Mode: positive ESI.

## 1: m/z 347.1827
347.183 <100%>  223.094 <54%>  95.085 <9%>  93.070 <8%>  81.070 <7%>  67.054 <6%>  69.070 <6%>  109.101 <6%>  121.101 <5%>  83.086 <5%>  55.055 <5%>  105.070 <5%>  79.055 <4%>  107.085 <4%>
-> Ion formula probably C18H28NaO5+. Retention 3.4 min.

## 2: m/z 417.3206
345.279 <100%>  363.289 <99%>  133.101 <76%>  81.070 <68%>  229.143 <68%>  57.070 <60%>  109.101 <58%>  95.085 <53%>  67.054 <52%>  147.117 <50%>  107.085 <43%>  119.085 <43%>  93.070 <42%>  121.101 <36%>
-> Losses from the precursor: 3 H2O to 363.289. Ion formula probably C23H45O6+. Retention 3.4 min.

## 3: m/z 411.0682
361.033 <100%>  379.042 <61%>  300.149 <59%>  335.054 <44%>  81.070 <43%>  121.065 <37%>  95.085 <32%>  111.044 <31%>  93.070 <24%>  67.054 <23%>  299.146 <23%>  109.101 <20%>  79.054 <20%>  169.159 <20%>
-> Losses from the precursor: CH4O to 379.042. Ion formula probably C19H16NaO9+. Retention 3.5 min.

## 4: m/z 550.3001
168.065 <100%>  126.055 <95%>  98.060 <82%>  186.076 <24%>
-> Small ions: 126.055 C6H8NO2+, 98.060 C5H8NO+. Tentative formulas, best first: C29H44NO9+ (score 0.82, explains 91%). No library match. Retention 3.5 min.

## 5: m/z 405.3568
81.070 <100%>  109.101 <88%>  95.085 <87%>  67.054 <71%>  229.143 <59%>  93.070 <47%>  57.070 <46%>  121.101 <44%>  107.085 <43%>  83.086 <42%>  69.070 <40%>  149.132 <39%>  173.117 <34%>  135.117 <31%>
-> Small ions: 121.101 C9H13+, 109.101 C8H13+, 107.085 C8H11+, 95.085 C7H11+, 93.070 C7H9+, 81.070 C6H9+, 67.054 C5H7+, 57.070 C4H9+. Tentative formulas, best first: C23H49O5+ (score 0.68, explains 90%). Top candidate: [M+H]+ of C23H48O5. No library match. Retention 3.7 min.

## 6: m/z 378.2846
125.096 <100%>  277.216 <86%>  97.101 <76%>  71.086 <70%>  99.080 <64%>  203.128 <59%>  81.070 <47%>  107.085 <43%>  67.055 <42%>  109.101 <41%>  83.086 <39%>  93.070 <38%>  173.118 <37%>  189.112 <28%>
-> C19H40NO6+; most likely C19H36O6 as [M+NH4]+. No structure assigned. Retention 3.7 min.

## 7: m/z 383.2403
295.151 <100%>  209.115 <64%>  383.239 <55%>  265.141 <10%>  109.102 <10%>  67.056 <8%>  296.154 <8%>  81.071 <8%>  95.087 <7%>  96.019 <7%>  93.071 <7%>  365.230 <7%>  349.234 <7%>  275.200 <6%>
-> C19H36NaO6+; most likely C19H36O6 as [M+Na]+. No structure assigned. Another ion of the same compound would help confirm this. Retention 3.7 min.

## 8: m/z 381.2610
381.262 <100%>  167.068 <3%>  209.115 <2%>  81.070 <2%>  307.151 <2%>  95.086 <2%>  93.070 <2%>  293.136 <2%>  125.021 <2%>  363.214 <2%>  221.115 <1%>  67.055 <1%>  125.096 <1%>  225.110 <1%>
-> Ion formula probably C22H37O5+. A better scan would help confirm this. Retention 3.8 min.

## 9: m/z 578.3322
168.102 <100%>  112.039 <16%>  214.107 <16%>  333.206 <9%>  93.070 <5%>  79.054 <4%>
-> C31H48NO9+; most likely C31H47NO9 as [M+H]+. No structure assigned. Likely class: Steroids and steroid derivatives. Retention 3.8 min.

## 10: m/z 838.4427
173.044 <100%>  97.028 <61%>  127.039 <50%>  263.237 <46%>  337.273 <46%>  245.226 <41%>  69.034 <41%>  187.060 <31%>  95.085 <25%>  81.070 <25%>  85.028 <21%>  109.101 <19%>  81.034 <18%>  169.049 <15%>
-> Small ions: 127.039 C6H7O3+, 109.101 C8H13+, 97.028 C5H5O2+, 95.085 C7H11+, 85.028 C4H5O2+, 81.070 C6H9+, 81.034 C5H5O+, 69.034 C4H5O+. Formula: undetermined. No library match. Retention 4.0 min.

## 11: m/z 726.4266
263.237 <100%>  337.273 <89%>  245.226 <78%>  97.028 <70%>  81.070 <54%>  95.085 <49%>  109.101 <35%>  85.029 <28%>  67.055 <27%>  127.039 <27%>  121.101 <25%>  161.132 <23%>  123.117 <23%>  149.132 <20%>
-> Small ions: 127.039 C6H7O3+, 121.101 C9H13+, 109.101 C8H13+, 97.028 C5H5O2+, 95.085 C7H11+, 85.029 C4H5O2+, 81.070 C6H9+, 67.055 C5H7+. Tentative formulas, best first: C34H64NO15+ (score 0.72, explains 100%). Top candidate: [M+NH4]+ of C34H60O15. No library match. Retention 4.0 min.

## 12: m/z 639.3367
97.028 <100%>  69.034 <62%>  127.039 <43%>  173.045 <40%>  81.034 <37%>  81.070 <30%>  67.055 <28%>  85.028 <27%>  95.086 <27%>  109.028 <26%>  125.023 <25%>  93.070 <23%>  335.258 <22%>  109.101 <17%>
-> Ion formula probably C31H52NaO12+. Retention 4.1 min.

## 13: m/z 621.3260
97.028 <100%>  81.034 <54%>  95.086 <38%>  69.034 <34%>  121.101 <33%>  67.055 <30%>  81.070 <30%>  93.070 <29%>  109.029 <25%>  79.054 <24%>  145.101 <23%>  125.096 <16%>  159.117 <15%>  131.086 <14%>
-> Ion formula probably C33H49O11+. Retention 4.1 min.

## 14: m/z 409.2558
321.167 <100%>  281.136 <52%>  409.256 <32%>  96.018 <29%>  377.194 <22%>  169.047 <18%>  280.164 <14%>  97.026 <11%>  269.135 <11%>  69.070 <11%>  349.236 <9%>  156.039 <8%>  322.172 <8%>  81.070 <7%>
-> Ion formula probably C21H38NaO6+. Another ion of the same compound would help confirm this. Retention 4.1 min.

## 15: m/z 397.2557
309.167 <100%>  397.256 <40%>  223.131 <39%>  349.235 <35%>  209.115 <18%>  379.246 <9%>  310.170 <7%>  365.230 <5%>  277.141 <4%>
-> Tentative formulas, best first: C20H38NaO6+ (score 0.12, explains 80%). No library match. Retention 4.2 min.

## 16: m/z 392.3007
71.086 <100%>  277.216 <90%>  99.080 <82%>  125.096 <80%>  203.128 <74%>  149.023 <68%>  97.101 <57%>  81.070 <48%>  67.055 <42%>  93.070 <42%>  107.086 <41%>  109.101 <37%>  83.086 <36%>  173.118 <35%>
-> C20H42NO6+; most likely C20H38O6 as [M+NH4]+. No structure assigned. A better scan would help confirm this. Retention 4.2 min.
Chance of each structure for C20H38O6 [M+NH4]+: Dimethyl (+/-)-phloionate, COC(=O)CCCCCCCC(O)C(O)CCCCCCCC(=O)OC: 15%; something else: 85%

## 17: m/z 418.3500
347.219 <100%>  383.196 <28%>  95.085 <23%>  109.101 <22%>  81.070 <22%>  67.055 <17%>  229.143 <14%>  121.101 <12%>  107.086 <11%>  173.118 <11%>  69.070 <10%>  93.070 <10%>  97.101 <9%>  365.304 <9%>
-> Small ions: 173.118 C9H17O3+, 121.101 C9H13+, 109.101 C8H13+, 107.086 C8H11+, 95.085 C7H11+, 81.070 C6H9+, 69.070 C5H9+, 67.055 C5H7+. Formula: undetermined. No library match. Retention 4.3 min.

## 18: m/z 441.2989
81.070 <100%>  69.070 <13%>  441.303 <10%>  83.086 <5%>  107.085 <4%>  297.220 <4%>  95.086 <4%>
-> Ion formula C28H41O4+; adduct and structure open. A better scan would help confirm this. Retention 4.3 min.

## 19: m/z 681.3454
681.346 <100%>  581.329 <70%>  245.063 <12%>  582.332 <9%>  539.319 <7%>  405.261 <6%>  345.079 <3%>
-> C33H54NaO13+; most likely C33H54O13 as [M+Na]+. No structure assigned. Retention 4.3 min.

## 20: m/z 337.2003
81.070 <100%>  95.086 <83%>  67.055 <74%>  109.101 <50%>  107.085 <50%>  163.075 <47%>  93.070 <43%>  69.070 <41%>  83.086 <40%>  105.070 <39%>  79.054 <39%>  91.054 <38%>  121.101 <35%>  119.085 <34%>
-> Ion formula probably C19H29O5+. This spectrum alone may not be enough to confirm it. Retention 4.4 min.

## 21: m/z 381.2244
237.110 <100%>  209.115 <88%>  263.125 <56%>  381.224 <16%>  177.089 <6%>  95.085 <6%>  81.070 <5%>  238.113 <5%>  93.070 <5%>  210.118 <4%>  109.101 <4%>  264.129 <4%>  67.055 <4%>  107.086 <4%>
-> Small ions: 95.085 C7H11+, 81.070 C6H9+. Tentative formulas, best first: C19H34NaO6+ (score 0.18, explains 90%). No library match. Retention 4.4 min.

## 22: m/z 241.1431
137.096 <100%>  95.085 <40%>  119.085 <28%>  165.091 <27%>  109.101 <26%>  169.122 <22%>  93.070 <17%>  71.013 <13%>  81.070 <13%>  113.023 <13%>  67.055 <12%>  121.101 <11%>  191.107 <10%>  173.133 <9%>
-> Losses from the precursor: C5H8O4 to 109.101, C6H10O4 to 95.085. C13H21O4+; most likely C13H20O4 as [M+H]+. No structure assigned. Retention 4.4 min.

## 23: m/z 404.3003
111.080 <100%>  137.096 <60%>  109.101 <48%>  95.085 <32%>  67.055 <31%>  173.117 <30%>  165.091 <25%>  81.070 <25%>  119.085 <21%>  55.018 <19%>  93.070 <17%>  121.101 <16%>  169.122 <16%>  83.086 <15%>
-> Ion formula probably C21H42NO6+. Retention 4.4 min.

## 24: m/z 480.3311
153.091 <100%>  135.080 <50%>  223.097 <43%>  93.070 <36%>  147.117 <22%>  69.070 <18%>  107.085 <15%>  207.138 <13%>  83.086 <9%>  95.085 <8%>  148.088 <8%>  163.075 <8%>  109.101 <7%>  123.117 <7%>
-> C27H46NO6+; most likely C27H42O6 as [M+NH4]+. No structure assigned. Retention 4.4 min.

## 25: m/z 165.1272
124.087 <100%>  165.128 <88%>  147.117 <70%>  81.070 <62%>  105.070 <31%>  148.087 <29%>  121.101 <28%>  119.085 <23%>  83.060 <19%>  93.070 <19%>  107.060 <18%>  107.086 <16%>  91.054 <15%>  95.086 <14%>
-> Losses from the precursor: H2O to 147.117, C2H6O to 119.085. Ion formula C11H17O+; adduct and structure open. Retention 4.4 min.

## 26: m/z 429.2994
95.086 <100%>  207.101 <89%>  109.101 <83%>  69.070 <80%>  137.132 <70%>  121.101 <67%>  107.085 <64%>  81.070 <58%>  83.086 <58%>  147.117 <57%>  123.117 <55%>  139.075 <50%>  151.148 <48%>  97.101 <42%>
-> Ion formula probably C27H41O4+. Retention 4.4 min.

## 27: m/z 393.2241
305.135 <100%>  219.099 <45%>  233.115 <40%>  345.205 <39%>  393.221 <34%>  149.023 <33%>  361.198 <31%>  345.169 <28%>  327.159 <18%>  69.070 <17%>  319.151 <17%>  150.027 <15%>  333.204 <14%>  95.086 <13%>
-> Losses from the precursor: CH4O to 361.198, C2H4O2 to 333.204. Ion formula probably C20H34NaO6+. Retention 4.5 min.

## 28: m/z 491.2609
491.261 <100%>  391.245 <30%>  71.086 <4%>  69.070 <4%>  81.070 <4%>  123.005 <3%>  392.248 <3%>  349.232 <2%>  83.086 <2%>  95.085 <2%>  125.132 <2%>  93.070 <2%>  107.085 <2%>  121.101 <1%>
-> Ion formula probably C25H40NaO8+. Retention 4.5 min.

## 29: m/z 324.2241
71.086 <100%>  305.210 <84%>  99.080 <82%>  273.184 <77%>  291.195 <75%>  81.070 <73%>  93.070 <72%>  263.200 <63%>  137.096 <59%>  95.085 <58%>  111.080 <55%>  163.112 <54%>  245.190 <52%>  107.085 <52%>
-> Ion formula probably C19H31O4+. What was isolated is the M+1 isotope of that ion. Retention 4.5 min.

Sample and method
Source given for the study: environmental samples
Acquired on: Q Exactive
Study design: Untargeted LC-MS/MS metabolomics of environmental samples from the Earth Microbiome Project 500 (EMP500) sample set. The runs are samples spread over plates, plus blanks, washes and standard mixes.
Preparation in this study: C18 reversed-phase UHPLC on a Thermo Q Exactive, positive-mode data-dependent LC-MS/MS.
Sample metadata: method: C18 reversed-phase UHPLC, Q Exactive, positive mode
Project: EMP 500 Metabolomics
